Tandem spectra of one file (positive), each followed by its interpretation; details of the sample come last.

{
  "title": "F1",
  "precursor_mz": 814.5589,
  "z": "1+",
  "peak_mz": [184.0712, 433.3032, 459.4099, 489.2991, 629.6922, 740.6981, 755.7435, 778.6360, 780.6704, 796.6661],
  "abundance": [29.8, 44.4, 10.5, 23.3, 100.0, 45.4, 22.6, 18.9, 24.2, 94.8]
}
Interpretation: Best ion formula, uncertain: C44H81NO10P+. Some main peaks are unassigned, so the spectrum may be mixed. It comes off at 44.2 min.

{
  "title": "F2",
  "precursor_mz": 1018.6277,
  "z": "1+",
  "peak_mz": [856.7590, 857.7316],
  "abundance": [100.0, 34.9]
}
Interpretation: Best ion formula, uncertain: C50H93NNaO18+. A better scan would help confirm this. It comes off at 44.4 min.

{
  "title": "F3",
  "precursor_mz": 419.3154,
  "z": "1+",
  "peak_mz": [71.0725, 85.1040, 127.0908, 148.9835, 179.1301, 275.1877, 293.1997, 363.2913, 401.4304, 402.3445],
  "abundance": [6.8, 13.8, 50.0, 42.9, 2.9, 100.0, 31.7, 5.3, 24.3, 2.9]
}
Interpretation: Best ion formula, uncertain: C26H43O4+. A better scan would help confirm this. Some main peaks are unassigned, so the spectrum may be mixed. It comes off at 43.5 min.

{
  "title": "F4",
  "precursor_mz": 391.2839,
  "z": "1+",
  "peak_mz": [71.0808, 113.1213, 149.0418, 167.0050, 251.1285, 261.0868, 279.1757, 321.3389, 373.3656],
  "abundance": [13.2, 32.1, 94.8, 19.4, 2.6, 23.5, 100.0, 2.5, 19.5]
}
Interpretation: Reads as siloxane background ion. It comes off at 44.0 min.

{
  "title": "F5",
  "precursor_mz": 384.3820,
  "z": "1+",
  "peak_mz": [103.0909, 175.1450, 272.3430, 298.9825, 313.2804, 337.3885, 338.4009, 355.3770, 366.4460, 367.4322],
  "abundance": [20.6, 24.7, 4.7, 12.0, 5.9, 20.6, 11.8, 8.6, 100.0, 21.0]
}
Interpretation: Best ion formula, uncertain: C24H50NO2+. A better scan would help confirm this. Some main peaks are unassigned, so the spectrum may be mixed. It comes off at 44.2 min.

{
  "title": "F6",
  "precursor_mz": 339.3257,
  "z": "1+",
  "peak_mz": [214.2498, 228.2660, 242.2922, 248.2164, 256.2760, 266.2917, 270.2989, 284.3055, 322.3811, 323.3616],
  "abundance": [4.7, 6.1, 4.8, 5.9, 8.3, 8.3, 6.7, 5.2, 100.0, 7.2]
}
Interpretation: Best ion formula, uncertain: C22H43O2+. Some main peaks are unassigned, so the spectrum may be mixed. It comes off at 44.1 min.

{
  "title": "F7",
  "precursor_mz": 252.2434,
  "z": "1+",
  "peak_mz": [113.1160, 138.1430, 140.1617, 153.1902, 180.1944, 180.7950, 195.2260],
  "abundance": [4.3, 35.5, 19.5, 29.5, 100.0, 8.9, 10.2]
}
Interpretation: The ion is C15H30N3+. A better scan would help confirm this. Some main peaks are unassigned, so the spectrum may be mixed. It comes off at 43.5 min.

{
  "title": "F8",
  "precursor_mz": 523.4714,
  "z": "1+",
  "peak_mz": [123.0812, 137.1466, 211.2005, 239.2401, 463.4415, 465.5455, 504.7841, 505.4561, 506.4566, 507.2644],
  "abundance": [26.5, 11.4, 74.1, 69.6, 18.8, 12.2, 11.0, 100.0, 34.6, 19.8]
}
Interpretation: Best ion formula, uncertain: C33H63O4+. It comes off at 43.8 min.

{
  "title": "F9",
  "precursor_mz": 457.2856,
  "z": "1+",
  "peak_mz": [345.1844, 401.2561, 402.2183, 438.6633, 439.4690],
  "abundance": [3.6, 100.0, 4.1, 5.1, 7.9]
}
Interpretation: Best ion formula, uncertain: C28H42O3P+. A better scan would help confirm this. Some main peaks are unassigned, so the spectrum may be mixed. It comes off at 43.9 min.

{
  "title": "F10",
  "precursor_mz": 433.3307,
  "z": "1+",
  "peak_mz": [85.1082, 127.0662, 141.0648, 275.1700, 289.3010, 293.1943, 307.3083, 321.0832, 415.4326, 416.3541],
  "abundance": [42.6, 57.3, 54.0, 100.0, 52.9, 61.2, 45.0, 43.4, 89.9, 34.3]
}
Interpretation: Best ion formula, uncertain: C27H45O4+. Some main peaks are unassigned, so the spectrum may be mixed. It comes off at 43.1 min.

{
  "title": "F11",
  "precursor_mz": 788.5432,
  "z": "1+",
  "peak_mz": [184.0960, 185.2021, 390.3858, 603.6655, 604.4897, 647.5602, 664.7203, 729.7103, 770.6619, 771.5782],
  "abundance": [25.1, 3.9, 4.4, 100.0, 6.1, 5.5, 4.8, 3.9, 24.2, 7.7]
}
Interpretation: Best ion formula, uncertain: C42H79NO10P+. Some main peaks are unassigned, so the spectrum may be mixed. It comes off at 43.9 min.

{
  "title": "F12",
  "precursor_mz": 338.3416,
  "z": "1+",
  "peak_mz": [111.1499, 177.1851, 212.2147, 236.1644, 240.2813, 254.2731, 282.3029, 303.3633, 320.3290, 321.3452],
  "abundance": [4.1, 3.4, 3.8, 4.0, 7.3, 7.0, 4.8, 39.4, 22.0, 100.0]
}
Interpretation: Best ion formula, uncertain: C22H44NO+. A better scan would help confirm this. It comes off at 43.2 min.

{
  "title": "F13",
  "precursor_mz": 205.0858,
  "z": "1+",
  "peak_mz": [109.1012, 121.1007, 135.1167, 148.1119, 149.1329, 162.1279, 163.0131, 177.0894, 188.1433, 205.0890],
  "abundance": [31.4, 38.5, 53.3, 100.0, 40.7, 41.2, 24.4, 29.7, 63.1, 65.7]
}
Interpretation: Best ion formula, uncertain: C12H13O3+. A better scan would help confirm this. It comes off at 44.0 min.

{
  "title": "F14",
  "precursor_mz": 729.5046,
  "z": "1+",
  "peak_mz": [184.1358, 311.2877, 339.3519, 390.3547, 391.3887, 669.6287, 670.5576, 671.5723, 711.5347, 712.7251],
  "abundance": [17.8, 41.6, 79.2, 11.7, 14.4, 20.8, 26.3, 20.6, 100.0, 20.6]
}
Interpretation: The ion is C40H74O9P+. A better scan would help confirm this. Some main peaks are unassigned, so the spectrum may be mixed. It comes off at 43.9 min.

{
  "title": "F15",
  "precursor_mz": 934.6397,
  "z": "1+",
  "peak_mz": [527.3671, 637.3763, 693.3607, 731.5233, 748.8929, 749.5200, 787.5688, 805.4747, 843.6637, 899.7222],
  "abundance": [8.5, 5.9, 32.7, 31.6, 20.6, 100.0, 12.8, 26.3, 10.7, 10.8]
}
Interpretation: [M+NH4]+ of C56H84O10; best candidate, uncertain: CC(C)(C)c1cc(CCC(=O)OCC(CO)(COC(=O)CCc2cc(C(C)(C)C)c(O)c(C(C)(C)C)c2)COC(=O)CCc2cc(C(C)(C)C)c(O)c(C(C)(C)C)c2)cc(C(C)(C)C)c1O. A better scan would help confirm this. It comes off at 43.3 min.
Ranked candidates for C56H84O10 [M+NH4]+: CC(C)(C)c1cc(CCC(=O)OCC(CO)(COC(=O)CCc2cc(C(C)(C)C)c(O)c(C(C)(C)C)c2)COC(=O)CCc2cc(C(C)(C)C)c(O)c(C(C)(C)C)c2)cc(C(C)(C)C)c1O (0.64) | something else (0.36)
Peak assignments: 749.5200 C43H73O10+ | 731.5233 C47H71O6+ | 693.3607 C40H53O10+ | 637.3763 C38H53O8+

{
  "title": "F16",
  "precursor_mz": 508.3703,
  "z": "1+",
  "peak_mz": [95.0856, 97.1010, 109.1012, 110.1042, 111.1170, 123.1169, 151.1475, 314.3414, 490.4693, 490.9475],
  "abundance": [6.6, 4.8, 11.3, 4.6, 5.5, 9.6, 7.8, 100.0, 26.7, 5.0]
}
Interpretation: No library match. No confident formula. Small ions: 151.1475 C11H19+, 123.1169 C9H15+, 111.1170 C8H15+, 109.1012 C8H13+, 95.0856 C7H11+. It comes off at 44.2 min.

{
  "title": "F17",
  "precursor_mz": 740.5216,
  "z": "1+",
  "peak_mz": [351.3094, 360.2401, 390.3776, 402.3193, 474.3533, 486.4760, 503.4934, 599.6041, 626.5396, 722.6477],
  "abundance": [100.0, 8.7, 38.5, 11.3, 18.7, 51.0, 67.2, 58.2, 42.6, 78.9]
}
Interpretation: Best ion formula, uncertain: C41H75NO8P+. Some main peaks are unassigned, so the spectrum may be mixed. It comes off at 44.3 min.

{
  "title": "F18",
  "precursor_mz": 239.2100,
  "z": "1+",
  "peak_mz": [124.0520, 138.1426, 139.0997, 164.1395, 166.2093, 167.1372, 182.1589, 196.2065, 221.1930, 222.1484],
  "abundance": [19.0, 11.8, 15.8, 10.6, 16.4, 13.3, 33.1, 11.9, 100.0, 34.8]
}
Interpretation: The ion is C14H27N2O+. A better scan would help confirm this. Some main peaks are unassigned, so the spectrum may be mixed. It comes off at 43.7 min.

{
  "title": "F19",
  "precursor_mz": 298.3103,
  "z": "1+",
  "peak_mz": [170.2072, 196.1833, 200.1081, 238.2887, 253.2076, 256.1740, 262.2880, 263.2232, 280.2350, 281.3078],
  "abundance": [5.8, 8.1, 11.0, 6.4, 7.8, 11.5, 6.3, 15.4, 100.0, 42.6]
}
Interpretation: Best ion formula, uncertain: C19H40NO+. It comes off at 44.2 min.

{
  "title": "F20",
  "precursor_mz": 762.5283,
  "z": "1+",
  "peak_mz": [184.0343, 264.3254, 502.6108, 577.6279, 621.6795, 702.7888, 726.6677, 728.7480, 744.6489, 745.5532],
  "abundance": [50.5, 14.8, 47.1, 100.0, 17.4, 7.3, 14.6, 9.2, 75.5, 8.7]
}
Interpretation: Best ion formula, uncertain: C40H77NO10P+. Some main peaks are unassigned, so the spectrum may be mixed. It comes off at 43.4 min.

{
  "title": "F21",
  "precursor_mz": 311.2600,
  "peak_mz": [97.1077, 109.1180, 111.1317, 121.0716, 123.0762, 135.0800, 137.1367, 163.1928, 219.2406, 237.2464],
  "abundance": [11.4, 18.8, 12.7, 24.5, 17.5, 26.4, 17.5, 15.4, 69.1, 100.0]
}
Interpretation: Best ion formula, uncertain: C19H35O3+. A better scan would help confirm this. Some main peaks are unassigned, so the spectrum may be mixed. It comes off at 43.9 min.

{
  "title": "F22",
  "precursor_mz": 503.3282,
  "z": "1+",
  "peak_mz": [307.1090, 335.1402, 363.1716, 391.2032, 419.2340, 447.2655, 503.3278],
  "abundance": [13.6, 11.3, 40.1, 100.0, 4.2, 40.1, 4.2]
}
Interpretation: [M+H]+ of C30H47O4P; best candidate, uncertain: bis(2,4-ditert-butylphenyl) ethyl phosphate, CCOP(=O)(Oc1ccc(C(C)(C)C)cc1C(C)(C)C)Oc1ccc(C(C)(C)C)cc1C(C)(C)C. Class: Organic phosphoric acids and derivatives. It comes off at 43.6 min.
Ranked candidates for C30H47O4P [M+H]+: bis(2,4-ditert-butylphenyl) ethyl phosphate, CCOP(=O)(Oc1ccc(C(C)(C)C)cc1C(C)(C)C)Oc1ccc(C(C)(C)C)cc1C(C)(C)C (0.65) | something else (0.35)
Peak assignments: 503.3278 C30H48O4P+ precursor | 447.2655 C26H40O4P+ (C4H8 lost) | 419.2340 C24H36O4P+ (C6H12 lost) | 391.2032 C22H32O4P+ | 363.1716 C20H28O4P+ | 335.1402 C18H24O4P+ | 307.1090 C16H20O4P+

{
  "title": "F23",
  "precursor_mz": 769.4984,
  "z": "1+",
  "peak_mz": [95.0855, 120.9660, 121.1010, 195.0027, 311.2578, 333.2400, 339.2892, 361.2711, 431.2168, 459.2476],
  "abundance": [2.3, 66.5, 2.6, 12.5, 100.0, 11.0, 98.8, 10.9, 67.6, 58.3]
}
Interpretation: Best ion formula, uncertain: C40H75NaO10P+. Class: Glycerophospholipids. It comes off at 43.5 min.
Peak assignments: 339.2892 C21H39O3+ | 333.2400 C19H34NaO3+ | 311.2578 C19H35O3+ | 195.0027 C3H9NaO6P+

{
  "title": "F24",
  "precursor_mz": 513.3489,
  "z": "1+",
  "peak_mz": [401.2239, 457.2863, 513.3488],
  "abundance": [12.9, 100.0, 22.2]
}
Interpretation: Best ion formula, uncertain: C32H50O3P+. It comes off at 43.7 min.
Ranked candidates for C32H49O3P [M+H]+: CC(C)COp1oc2c(C(C)(C)C)cc(C(C)(C)C)cc2c2cc(C(C)(C)C)cc(C(C)(C)C)c2o1 (0.12) | CCCCOp1oc2c(C(C)(C)C)cc(C(C)(C)C)cc2c2cc(C(C)(C)C)cc(C(C)(C)C)c2o1 (in silico) (0.08) | CC(C)COp1oc2c(CC(C)C)cc(CC(C)C)cc2c2cc(CC(C)C)cc(CC(C)C)c2o1 (0.04) | something else (0.76)
Peak assignments: 513.3488 C32H50O3P+ precursor | 457.2863 C28H42O3P+ (C4H8 lost) | 401.2239 C24H34O3P+

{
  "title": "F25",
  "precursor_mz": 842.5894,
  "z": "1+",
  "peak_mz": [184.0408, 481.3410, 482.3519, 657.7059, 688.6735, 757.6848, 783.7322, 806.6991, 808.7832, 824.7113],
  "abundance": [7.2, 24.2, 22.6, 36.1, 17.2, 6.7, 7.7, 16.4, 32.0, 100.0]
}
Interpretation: Best ion formula, uncertain: C46H85NO10P+. A better scan would help confirm this. Some main peaks are unassigned, so the spectrum may be mixed. It comes off at 43.6 min.

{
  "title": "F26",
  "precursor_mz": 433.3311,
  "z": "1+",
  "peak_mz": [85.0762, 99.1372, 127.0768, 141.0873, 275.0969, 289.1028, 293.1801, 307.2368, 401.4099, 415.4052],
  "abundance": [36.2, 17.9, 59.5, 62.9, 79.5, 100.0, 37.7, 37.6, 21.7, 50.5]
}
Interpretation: Best ion formula, uncertain: C27H45O4+. Some main peaks are unassigned, so the spectrum may be mixed. It comes off at 44.1 min.

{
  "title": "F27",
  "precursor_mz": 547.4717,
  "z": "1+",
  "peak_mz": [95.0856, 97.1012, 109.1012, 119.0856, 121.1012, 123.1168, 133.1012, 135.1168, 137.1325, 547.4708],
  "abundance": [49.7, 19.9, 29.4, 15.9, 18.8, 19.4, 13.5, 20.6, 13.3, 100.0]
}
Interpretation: Ion C35H63O4+, likely [M+H-H2O]+ of C35H64O5; structure open. It comes off at 44.0 min.
Peak assignments: 547.4708 C35H63O4+ precursor | 137.1325 C10H17+ | 135.1168 C10H15+ | 133.1012 C10H13+ | 123.1168 C9H15+ | 121.1012 C9H13+ | 119.0856 C9H11+ | 109.1012 C8H13+ | 97.1012 C7H13+ | 95.0856 C7H11+

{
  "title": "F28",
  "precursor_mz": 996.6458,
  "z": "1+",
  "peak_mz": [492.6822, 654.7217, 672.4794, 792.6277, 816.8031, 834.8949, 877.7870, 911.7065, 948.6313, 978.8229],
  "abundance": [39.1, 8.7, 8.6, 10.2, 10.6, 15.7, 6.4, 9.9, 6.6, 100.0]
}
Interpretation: Best ion formula, uncertain: C50H94NO18+. Another ion of the same compound would help confirm this. Some main peaks are unassigned, so the spectrum may be mixed. It comes off at 44.3 min.

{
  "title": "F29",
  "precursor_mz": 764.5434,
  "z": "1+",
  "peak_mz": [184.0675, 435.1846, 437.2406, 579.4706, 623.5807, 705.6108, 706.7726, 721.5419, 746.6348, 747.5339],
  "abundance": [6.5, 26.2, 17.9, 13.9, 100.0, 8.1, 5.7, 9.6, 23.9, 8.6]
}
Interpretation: A weak lead: PS 34:0, C40H78NO10P, [M+H]+. It comes off at 43.5 min.
Peak assignments: 721.5419 C39H78O9P+ (HNCO lost)

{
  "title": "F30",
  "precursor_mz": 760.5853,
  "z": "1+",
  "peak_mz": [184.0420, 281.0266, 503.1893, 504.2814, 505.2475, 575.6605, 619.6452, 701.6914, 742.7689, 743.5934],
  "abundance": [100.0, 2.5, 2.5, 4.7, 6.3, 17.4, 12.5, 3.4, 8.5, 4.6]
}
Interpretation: Best ion formula, uncertain: C42H83NO8P+. A better scan would help confirm this. It comes off at 44.1 min.

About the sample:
Sample origin: Homo sapiens
Acquired on: LTQ Orbitrap Velos
Study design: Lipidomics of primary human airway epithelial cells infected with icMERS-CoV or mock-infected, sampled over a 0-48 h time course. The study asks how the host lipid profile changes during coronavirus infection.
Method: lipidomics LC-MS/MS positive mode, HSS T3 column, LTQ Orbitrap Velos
Treatment: icMERS-CoV infection
Material: primary human airway epithelial cells
Time: 0 h
Data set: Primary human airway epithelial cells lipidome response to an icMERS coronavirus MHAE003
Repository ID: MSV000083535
